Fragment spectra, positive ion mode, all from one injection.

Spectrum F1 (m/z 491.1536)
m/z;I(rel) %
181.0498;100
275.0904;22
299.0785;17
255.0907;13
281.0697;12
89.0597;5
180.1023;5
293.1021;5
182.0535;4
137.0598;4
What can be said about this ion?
Ion formula probably C24H27O11+. RT = 3.4 min.
Peak assignments: m/z 89.0597 C4H9O2+ | m/z 137.0598 C8H9O2+ | m/z 181.0498 C9H9O4+ | m/z 293.1021 C15H17O6+

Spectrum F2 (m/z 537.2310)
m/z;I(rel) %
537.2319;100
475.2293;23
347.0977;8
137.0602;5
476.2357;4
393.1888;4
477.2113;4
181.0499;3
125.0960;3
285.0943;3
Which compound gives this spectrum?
Ion C25H38NaO11+, likely [M+Na]+ of C25H38O11; structure open. A better scan would help confirm this. RT = 3.5 min.
Peak assignments: m/z 137.0602 C8H9O2+ | m/z 181.0499 C9H9O4+ | m/z 285.0943 C11H18NaO7+ | m/z 347.0977 C14H19O10+ | m/z 393.1888 C19H30NaO7+ | m/z 475.2293 C24H36NaO8+ (loss of CH2O3) | m/z 537.2319 C25H38NaO11+ (precursor)
Candidates for C25H38O11 [M+Na]+, with the chance of each: CC1=CC(=O)CC(C)(C)C1C=CC(C)OC1OC(COC(=O)CC(C)(O)CC(=O)O)C(O)C(O)C1O (in silico), p=0.12 | something else, p=0.88

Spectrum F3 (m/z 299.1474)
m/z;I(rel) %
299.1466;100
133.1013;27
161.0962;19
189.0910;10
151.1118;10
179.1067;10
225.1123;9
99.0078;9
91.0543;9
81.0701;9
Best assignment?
Fragments with one fitting formula: 151.1118 C10H15O+, 133.1013 C10H13+, 99.0078 C4H3O3+, 91.0543 C7H7+, 81.0701 C6H9+. Often a marker: 91.0543 (benzyl or tropylium); isomers are possible. No formula scored well. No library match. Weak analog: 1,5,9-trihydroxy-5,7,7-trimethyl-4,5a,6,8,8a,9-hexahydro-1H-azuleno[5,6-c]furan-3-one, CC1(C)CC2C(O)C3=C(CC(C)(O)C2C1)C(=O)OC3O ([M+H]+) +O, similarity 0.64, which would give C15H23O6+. RT = 3.5 min

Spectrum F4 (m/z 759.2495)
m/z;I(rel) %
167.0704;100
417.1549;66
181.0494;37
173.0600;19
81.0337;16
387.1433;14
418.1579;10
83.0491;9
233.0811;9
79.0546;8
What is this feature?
Ion formula probably C37H43O17+. Another ion of the same compound would help confirm this. RT = 3.5 min.
Peak assignments: m/z 79.0546 C6H7+ | m/z 81.0337 C5H5O+ | m/z 83.0491 C5H7O+ | m/z 167.0704 C9H11O3+ | m/z 173.0600 C11H9O2+ | m/z 181.0494 C9H9O4+ | m/z 233.0811 C13H13O4+ | m/z 387.1433 C21H23O7+ | m/z 417.1549 C22H25O8+

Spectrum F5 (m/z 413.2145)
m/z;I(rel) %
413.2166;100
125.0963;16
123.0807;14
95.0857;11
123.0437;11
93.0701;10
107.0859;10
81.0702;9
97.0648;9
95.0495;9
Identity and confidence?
Fragments with one fitting formula: 123.0807 C8H11O+, 107.0859 C8H11+, 97.0648 C6H9O+, 95.0857 C7H11+, 95.0495 C6H7O+, 93.0701 C7H9+, 81.0702 C6H9+. Candidate ion formulas, none certain: C25H33O3S+ (score 0.34, explains 96%); C19H34NaO8+ (score 0.17, explains 100%). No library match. RT = 3.6 min

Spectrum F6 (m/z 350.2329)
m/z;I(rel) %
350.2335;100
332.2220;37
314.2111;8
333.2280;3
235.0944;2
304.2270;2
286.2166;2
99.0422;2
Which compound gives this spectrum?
Ion formula probably C20H32NO4+. Another ion of the same compound would help confirm this. RT = 3.6 min.
Peak assignments: m/z 286.2166 C19H28NO+ (loss of CH2O2 + H2O) | m/z 304.2270 C19H30NO2+ (loss of CH2O2) | m/z 314.2111 C20H28NO2+ (loss of 2 H2O) | m/z 332.2220 C20H30NO3+ (loss of H2O) | m/z 350.2335 C20H32NO4+ (precursor)

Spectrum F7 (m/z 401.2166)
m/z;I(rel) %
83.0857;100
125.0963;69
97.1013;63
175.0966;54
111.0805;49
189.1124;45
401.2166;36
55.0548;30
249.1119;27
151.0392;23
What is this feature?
Ion formula probably C20H33O8+. RT = 3.6 min.
Peak assignments: m/z 55.0548 C4H7+ | m/z 83.0857 C6H11+ | m/z 97.1013 C7H13+ | m/z 111.0805 C7H11O+ | m/z 151.0392 C8H7O3+ | m/z 175.0966 C8H15O4+ | m/z 189.1124 C9H17O4+ | m/z 401.2166 C20H33O8+ (precursor)

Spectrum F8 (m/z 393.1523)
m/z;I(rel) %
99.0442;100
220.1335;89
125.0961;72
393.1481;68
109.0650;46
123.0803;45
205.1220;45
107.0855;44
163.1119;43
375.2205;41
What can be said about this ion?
Ion C18H26NaO8+, likely [M+Na]+ of C18H26O8; structure open. RT = 3.7 min.
Peak assignments: m/z 99.0442 C5H7O2+ | m/z 107.0855 C8H11+ | m/z 109.0650 C7H9O+ | m/z 123.0803 C8H11O+ | m/z 163.1119 C11H15O+ | m/z 205.1220 C13H17O2+ | m/z 393.1481 C18H26NaO8+ (precursor)

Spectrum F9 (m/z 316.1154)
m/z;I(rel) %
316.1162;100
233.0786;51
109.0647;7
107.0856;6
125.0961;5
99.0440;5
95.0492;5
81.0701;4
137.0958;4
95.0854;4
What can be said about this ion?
Ion formula probably C15H19NNaO5+. Another ion of the same compound would help confirm this. RT = 3.7 min.
Peak assignments: m/z 81.0701 C6H9+ | m/z 95.0492 C6H7O+ | m/z 95.0854 C7H11+ | m/z 99.0440 C5H7O2+ | m/z 107.0856 C8H11+ | m/z 109.0647 C7H9O+ | m/z 137.0958 C9H13O+ | m/z 233.0786 C11H14NaO4+ (loss of C4H5NO) | m/z 316.1162 C15H19NNaO5+ (precursor)

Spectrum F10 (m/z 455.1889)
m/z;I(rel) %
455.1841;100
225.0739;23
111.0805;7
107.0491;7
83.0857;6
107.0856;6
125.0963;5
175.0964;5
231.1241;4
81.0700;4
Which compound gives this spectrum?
Fragments with one fitting formula: 111.0805 C7H11O+, 107.0856 C8H11+, 107.0491 C7H7O+, 83.0857 C6H11+, 81.0700 C6H9+. No formula scored well. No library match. RT = 3.7 min

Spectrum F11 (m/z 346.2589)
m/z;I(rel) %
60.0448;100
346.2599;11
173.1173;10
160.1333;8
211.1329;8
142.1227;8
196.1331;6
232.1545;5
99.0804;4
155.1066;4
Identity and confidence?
Candidate ion formulas, none certain: C18H36NO5+ (score 0.71, explains 83%). If C18H36NO5+: fragment formulas: 232.1545 C11H22NO4+, 173.1173 C9H17O3+, 160.1333 C8H18NO2+, 155.1066 C9H15O2+, 142.1227 C8H16NO+, 99.0804 C6H11O+, 60.0448 C2H6NO+. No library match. RT = 3.7 min

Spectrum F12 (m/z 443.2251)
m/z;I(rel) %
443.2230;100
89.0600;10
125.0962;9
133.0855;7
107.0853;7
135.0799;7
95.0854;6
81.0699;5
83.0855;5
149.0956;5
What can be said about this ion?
Fragments with one fitting formula: 107.0853 C8H11+, 95.0854 C7H11+, 89.0600 C4H9O2+, 83.0855 C6H11+, 81.0699 C6H9+. Often a marker: 89.0600 (polyethylene glycol unit); isomers are possible. Candidate ion formulas, none certain: C20H36NaO9+ (score 0.22, explains 90%). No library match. RT = 3.7 min

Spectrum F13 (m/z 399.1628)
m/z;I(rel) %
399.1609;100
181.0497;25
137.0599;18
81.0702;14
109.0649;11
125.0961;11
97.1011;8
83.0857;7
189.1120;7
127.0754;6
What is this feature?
Fragments with one fitting formula: 127.0754 C7H11O2+, 109.0649 C7H9O+, 97.1011 C7H13+, 83.0857 C6H11+, 81.0702 C6H9+. Candidate ion formulas, none certain: C17H28NaO9+ (score 0.28, explains 92%). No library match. RT = 3.7 min

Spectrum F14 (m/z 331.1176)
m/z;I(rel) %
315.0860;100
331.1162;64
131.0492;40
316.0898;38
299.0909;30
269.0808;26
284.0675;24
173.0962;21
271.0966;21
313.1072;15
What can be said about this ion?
Ion C18H19O6+, likely [M+H]+ of C18H18O6; structure open. RT = 3.8 min.
Peak assignments: m/z 131.0492 C9H7O+ | m/z 173.0962 C12H13O+ | m/z 269.0808 C16H13O4+ (loss of C2H6O2) | m/z 271.0966 C16H15O4+ (loss of C2H4O2) | m/z 284.0675 C16H12O5+• | m/z 299.0909 C17H15O5+ (loss of CH4O) | m/z 313.1072 C18H17O5+ (loss of H2O) | m/z 315.0860 C17H15O6+ (loss of CH4) | m/z 331.1162 C18H19O6+ (precursor)

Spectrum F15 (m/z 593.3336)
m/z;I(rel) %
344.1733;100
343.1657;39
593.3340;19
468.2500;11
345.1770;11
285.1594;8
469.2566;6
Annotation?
Ion C33H45N4O6+, likely [M+H]+ of C33H44N4O6; structure open. Likely class: Tetrapyrroles and derivatives. RT = 3.8 min.
Peak assignments: m/z 285.1594 C17H21N2O2+ | m/z 343.1657 C19H23N2O4+ | m/z 344.1733 C19H24N2O4+• | m/z 468.2500 C26H34N3O5+ | m/z 593.3340 C33H45N4O6+ (precursor)
Candidates for C33H44N4O6 [M+H]+, with the chance of each: CCC1=C(C)C(Cc2[nH]c(C=C3N=C(CC4NC(=O)C(C)C4CC)C(C)=C3CCC(=O)O)c(CCC(=O)O)c2C)NC1=O (in silico), p=0.16 | something else, p=0.84

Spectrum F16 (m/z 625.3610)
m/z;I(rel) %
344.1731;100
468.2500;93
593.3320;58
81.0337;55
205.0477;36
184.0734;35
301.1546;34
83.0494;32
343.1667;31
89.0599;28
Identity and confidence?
Fragments with one fitting formula: 89.0599 C4H9O2+, 83.0494 C5H7O+, 81.0337 C5H5O+. Often a marker: 89.0599 (polyethylene glycol unit); isomers are possible. No formula scored well. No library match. RT = 3.8 min

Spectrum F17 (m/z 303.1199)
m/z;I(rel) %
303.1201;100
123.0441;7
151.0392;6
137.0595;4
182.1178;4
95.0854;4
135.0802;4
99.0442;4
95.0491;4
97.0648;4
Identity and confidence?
Ion C15H20NaO5+, likely [M+Na]+ of C15H20O5; structure open. RT = 3.8 min.
Peak assignments: m/z 95.0491 C6H7O+ | m/z 95.0854 C7H11+ | m/z 97.0648 C6H9O+ | m/z 99.0442 C5H7O2+ | m/z 123.0441 C7H7O2+ | m/z 135.0802 C9H11O+ | m/z 137.0595 C8H9O2+ | m/z 151.0392 C8H7O3+ | m/z 303.1201 C15H20NaO5+ (precursor)

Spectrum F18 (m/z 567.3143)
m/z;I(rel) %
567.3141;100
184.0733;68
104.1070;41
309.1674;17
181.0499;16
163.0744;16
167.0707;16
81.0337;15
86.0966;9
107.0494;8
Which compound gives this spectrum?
Fragments with one fitting formula: 167.0707 C9H11O3+, 107.0494 C7H7O+, 104.1070 C5H14NO+, 86.0966 C5H12N+, 81.0337 C5H5O+. Often a marker: 104.1070 (choline); isomers are possible. No formula scored well. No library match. RT = 3.9 min

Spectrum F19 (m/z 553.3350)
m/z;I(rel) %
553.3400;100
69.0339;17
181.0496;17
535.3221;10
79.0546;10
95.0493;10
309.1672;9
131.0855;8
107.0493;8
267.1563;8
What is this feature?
Fragments with one fitting formula: 131.0855 C10H11+, 107.0493 C7H7O+, 95.0493 C6H7O+, 79.0546 C6H7+, 69.0339 C4H5O+. No formula scored well. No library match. RT = 3.9 min

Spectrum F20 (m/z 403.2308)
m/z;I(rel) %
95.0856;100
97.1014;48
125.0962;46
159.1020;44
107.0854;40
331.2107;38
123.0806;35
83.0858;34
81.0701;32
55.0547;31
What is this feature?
Fragments with one fitting formula: 159.1020 C8H15O3+, 123.0806 C8H11O+, 107.0854 C8H11+, 97.1014 C7H13+, 95.0856 C7H11+, 83.0858 C6H11+, 81.0701 C6H9+, 55.0547 C4H7+. No formula scored well. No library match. RT = 3.9 min

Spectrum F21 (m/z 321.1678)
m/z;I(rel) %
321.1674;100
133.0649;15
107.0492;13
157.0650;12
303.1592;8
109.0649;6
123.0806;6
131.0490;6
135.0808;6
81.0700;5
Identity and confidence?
Ion formula probably C16H26NaO5+. Another ion of the same compound would help confirm this. RT = 3.9 min.
Peak assignments: m/z 81.0700 C6H9+ | m/z 107.0492 C7H7O+ | m/z 109.0649 C7H9O+ | m/z 123.0806 C8H11O+ | m/z 131.0490 C9H7O+ | m/z 133.0649 C9H9O+ | m/z 135.0808 C9H11O+ | m/z 157.0650 C11H9O+ | m/z 321.1674 C16H26NaO5+ (precursor)

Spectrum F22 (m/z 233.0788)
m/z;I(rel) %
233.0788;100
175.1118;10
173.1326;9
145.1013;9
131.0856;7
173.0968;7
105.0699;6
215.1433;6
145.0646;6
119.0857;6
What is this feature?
Ion formula probably C11H14NaO4+. RT = 3.9 min.
Peak assignments: m/z 105.0699 C8H9+ | m/z 119.0857 C9H11+ | m/z 131.0856 C10H11+ | m/z 145.0646 C10H9O+ (loss of CH5NaO3) | m/z 233.0788 C11H14NaO4+ (precursor)

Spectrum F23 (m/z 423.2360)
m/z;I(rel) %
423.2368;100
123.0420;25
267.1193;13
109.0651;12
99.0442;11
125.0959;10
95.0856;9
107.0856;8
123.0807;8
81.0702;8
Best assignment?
Ion formula probably C21H36NaO7+. This spectrum alone may not be enough to confirm it. RT = 3.9 min.
Peak assignments: m/z 81.0702 C6H9+ | m/z 95.0856 C7H11+ | m/z 99.0442 C5H7O2+ | m/z 107.0856 C8H11+ | m/z 109.0651 C7H9O+ | m/z 123.0420 C5H8NaO2+ | m/z 123.0807 C8H11O+ | m/z 423.2368 C21H36NaO7+ (precursor)

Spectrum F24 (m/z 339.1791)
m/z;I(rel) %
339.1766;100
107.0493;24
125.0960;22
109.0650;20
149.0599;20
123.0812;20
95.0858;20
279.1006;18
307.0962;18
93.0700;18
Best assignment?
Candidate ion formulas, none certain: C18H27O6+ (score 0.68, explains 76%). The first would be C18H26O6 as [M+H]+. If C18H27O6+: fragments: 149.0599 C9H9O2+, 123.0812 C8H11O+, 109.0650 C7H9O+, 107.0493 C7H7O+, 95.0858 C7H11+, 93.0700 C7H9+. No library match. RT = 3.9 min

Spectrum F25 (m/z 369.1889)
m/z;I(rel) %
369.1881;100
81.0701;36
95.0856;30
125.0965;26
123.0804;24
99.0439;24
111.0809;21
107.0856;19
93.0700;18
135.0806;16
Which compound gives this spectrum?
Fragments with one fitting formula: 135.0806 C9H11O+, 123.0804 C8H11O+, 111.0809 C7H11O+, 107.0856 C8H11+, 99.0439 C5H7O2+, 95.0856 C7H11+, 93.0700 C7H9+, 81.0701 C6H9+. No formula scored well. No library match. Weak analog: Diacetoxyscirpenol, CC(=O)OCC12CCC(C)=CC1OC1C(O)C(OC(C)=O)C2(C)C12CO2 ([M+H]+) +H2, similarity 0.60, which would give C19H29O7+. RT = 4.0 min

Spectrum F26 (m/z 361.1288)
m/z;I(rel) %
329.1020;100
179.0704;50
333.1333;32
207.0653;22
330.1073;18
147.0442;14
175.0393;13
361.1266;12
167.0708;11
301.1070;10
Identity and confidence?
Ion C19H21O7+, likely [M+H]+ of C19H20O7; structure open. RT = 4.0 min.
Peak assignments: m/z 147.0442 C9H7O2+ | m/z 167.0708 C9H11O3+ | m/z 175.0393 C10H7O3+ | m/z 179.0704 C10H11O3+ | m/z 207.0653 C11H11O4+ | m/z 301.1070 C17H17O5+ (loss of C2H4O2) | m/z 329.1020 C18H17O6+ (loss of CH4O) | m/z 333.1333 C18H21O6+ (loss of CO) | m/z 361.1266 C19H21O7+ (precursor)

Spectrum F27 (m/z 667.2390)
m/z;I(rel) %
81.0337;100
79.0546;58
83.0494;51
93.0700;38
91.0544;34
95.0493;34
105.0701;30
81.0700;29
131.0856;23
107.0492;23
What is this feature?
Candidate ion formulas, none certain: C35H39O13+ (score 0.59, explains 100%); C23H43N2O20+ (score 0.13, explains 100%). The first would be C35H38O13 as [M+H]+. If C35H39O13+: fragments: 131.0856 C10H11+, 107.0492 C7H7O+, 105.0701 C8H9+, 95.0493 C6H7O+, 93.0700 C7H9+, 91.0544 C7H7+, 83.0494 C5H7O+, 81.0700 C6H9+, 81.0337 C5H5O+, 79.0546 C6H7+. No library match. RT = 4.0 min

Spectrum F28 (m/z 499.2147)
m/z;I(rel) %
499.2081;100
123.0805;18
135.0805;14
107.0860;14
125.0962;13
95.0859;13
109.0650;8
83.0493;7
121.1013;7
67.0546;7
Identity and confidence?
Fragments with one fitting formula: 135.0805 C9H11O+, 123.0805 C8H11O+, 109.0650 C7H9O+, 107.0860 C8H11+, 95.0859 C7H11+, 83.0493 C5H7O+, 67.0546 C5H7+. No formula scored well. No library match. RT = 4.0 min

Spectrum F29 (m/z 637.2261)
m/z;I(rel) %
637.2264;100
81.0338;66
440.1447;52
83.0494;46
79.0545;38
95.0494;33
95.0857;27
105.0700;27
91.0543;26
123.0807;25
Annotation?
Fragments with one fitting formula: 123.0807 C8H11O+, 105.0700 C8H9+, 95.0857 C7H11+, 95.0494 C6H7O+, 91.0543 C7H7+, 83.0494 C5H7O+, 81.0338 C5H5O+, 79.0545 C6H7+. Often a marker: 91.0543 (benzyl or tropylium); isomers are possible. Candidate ion formulas, none certain: C38H39O5P2+ (score 0.27, explains 100%). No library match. RT = 4.0 min

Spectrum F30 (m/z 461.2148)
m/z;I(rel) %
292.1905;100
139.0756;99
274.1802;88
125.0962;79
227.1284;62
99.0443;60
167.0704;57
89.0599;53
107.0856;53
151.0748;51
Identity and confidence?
Ion formula probably C23H34NaO8+. Another ion of the same compound would help confirm this. RT = 4.0 min.
Peak assignments: m/z 89.0599 C4H9O2+ | m/z 99.0443 C5H7O2+ | m/z 107.0856 C8H11+ | m/z 139.0756 C8H11O2+ | m/z 151.0748 C9H11O2+ | m/z 167.0704 C9H11O3+ | m/z 227.1284 C12H19O4+

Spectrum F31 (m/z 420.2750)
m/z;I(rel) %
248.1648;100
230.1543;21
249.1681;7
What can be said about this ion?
Candidate ion formulas, none certain: C24H38NO5+ (score 0.69, explains 83%). If C24H38NO5+: assigned ions: 248.1648 C15H22NO2+, 230.1543 C15H20NO+. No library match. RT = 4.0 min

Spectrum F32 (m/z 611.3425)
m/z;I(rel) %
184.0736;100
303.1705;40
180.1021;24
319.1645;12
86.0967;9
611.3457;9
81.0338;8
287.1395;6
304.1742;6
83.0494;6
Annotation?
Fragments with one fitting formula: 86.0967 C5H12N+, 83.0494 C5H7O+, 81.0338 C5H5O+. No formula scored well. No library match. RT = 4.0 min

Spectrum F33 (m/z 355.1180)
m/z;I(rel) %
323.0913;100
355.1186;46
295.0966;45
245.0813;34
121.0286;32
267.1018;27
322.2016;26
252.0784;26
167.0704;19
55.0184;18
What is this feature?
Ion C20H19O6+, likely [M+H]+ of C20H18O6; structure open. RT = 4.1 min.
Peak assignments: m/z 55.0184 C3H3O+ | m/z 121.0286 C7H5O2+ | m/z 167.0704 C9H11O3+ | m/z 245.0813 C14H13O4+ | m/z 252.0784 C16H12O3+• | m/z 267.1018 C17H15O3+ (loss of C3H4O3) | m/z 295.0966 C18H15O4+ (loss of C2H4O2) | m/z 323.0913 C19H15O5+ (loss of CH4O) | m/z 355.1186 C20H19O6+ (precursor)

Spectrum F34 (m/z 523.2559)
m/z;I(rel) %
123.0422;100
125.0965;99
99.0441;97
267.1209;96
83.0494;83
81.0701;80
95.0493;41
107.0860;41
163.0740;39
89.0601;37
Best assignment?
Fragments with one fitting formula: 107.0860 C8H11+, 99.0441 C5H7O2+, 95.0493 C6H7O+, 89.0601 C4H9O2+, 83.0494 C5H7O+, 81.0701 C6H9+. Often a marker: 89.0601 (polyethylene glycol unit); isomers are possible. No formula scored well. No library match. RT = 4.1 min

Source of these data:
Species: Homo sapiens
Acquired on: Q Exactive
Method: C18 RP-UHPLC Q Exactive positive
Extract: 90% ethanol
Material: feces
Swab type: S3
Data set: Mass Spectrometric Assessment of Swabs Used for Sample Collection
